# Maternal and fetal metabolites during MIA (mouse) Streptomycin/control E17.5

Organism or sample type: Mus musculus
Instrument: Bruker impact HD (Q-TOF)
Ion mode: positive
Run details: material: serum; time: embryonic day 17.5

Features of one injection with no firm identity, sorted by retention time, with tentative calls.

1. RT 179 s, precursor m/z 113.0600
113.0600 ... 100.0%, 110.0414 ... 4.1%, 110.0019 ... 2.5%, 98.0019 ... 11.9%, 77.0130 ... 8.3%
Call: Ion formula probably C6H9O2+.

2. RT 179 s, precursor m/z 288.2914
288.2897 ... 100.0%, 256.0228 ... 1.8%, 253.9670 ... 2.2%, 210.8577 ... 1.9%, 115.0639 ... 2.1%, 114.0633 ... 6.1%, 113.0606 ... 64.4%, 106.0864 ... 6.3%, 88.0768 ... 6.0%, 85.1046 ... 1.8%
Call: Ion formula probably C17H38NO2+.

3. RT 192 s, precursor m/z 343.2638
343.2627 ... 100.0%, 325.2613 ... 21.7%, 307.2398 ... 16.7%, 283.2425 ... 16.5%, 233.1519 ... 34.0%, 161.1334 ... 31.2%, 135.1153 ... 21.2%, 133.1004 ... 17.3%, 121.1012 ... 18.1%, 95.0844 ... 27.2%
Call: Composition C23H35O2+; not identified further.

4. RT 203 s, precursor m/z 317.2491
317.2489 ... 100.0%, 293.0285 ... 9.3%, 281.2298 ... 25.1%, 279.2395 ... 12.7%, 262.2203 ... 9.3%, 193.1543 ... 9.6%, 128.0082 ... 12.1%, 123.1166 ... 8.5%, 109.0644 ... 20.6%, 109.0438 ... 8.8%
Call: Ion formula probably C21H33O2+.

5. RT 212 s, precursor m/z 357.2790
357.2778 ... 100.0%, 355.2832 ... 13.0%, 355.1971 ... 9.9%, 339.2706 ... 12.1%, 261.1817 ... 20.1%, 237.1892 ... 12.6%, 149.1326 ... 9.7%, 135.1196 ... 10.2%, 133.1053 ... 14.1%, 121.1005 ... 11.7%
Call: Ion formula probably C24H37O2+.

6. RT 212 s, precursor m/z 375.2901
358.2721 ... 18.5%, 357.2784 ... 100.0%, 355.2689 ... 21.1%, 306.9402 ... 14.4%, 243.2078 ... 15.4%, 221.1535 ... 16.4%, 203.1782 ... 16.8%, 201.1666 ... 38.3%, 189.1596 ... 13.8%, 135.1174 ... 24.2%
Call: Composition C24H39O3+; not identified further. Some main peaks are unassigned, so the spectrum may be mixed.

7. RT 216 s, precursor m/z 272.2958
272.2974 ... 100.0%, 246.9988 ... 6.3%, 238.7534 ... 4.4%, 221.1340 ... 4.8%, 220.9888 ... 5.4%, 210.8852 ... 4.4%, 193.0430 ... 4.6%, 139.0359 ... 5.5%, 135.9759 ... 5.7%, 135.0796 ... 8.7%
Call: Ion formula probably C17H38NO+. This scan alone may not settle the call.

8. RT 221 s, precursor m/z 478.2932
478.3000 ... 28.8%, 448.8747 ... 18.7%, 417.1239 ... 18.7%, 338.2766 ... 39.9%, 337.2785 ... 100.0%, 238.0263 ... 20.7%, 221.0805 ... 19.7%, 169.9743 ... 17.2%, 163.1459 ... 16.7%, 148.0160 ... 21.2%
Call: Ion formula probably C23H45NO7P+. Some main peaks are unassigned, so the spectrum may be mixed.

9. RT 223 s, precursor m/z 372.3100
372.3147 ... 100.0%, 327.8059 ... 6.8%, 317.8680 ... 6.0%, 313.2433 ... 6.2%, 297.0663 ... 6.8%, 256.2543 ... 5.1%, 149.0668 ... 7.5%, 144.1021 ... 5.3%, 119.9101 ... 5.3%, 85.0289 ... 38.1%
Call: Ion formula probably C21H42NO4+.

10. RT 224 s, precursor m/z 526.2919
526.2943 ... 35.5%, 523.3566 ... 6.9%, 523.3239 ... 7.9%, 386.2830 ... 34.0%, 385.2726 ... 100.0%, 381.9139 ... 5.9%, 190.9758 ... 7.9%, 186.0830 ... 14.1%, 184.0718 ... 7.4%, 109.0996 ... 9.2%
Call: Ion formula probably C27H45NO7P+.

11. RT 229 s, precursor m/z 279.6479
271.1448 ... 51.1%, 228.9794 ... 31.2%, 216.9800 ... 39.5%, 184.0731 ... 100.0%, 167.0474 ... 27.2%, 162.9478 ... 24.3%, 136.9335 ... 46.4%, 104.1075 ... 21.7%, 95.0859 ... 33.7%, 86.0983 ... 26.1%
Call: Unassigned.

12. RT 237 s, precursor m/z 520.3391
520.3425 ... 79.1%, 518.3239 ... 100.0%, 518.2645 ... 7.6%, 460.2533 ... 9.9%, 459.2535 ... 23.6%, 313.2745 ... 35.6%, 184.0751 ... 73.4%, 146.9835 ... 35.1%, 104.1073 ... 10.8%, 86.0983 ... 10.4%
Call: Composition C26H51NO7P+; not identified further. (p = 0.99).
Fragment ions: m/z 104.1073 C5H14NO+; m/z 146.9835 C4H4O4P+; m/z 313.2745 C19H37O3+; m/z 520.3425 C26H51NO7P+ (precursor)

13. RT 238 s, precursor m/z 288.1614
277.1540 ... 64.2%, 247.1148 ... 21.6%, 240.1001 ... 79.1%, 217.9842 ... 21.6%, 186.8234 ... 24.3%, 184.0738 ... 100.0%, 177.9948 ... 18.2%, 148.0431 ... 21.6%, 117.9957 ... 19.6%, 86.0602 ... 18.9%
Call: No confident match or formula.

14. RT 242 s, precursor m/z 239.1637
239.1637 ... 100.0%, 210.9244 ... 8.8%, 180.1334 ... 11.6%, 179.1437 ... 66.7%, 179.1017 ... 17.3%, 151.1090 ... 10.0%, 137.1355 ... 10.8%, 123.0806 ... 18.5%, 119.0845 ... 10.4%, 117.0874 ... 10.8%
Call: Ion formula probably C14H23O3+.

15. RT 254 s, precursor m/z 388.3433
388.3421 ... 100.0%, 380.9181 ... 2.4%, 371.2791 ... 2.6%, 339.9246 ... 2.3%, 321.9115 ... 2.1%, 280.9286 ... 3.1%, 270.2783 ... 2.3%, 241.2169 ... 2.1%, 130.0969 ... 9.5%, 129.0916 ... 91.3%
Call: Ion formula probably C22H46NO4+. This scan alone may not settle the call. (p = 0.70).
Fragment ions: m/z 129.0916 C7H13O2+; m/z 388.3421 C22H46NO4+ (precursor)
